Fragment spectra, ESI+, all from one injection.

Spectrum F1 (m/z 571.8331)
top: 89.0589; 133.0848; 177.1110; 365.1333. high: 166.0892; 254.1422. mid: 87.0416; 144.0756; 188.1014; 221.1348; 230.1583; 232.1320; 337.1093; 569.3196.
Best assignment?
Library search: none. Formula: undetermined. By mass alone: 144.0756 C5H10N3O2+, 89.0589 C4H9O2+. Often a marker: 89.0589 (polyethylene glycol unit); isomers are possible. RT = 205 s

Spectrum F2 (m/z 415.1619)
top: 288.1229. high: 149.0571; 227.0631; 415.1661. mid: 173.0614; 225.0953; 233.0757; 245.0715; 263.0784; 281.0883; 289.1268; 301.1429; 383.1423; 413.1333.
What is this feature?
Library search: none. Formula: undetermined. RT = 179 s

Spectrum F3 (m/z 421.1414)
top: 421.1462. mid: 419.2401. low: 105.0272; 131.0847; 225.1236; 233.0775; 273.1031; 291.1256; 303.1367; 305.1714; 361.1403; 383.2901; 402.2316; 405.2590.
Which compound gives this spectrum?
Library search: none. Formula: undetermined. By mass alone: 131.0847 C10H11+. RT = 232 s

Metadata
Source: Homo sapiens
Acquired on: maXis
Material: feces
Title: Danone fermentation study
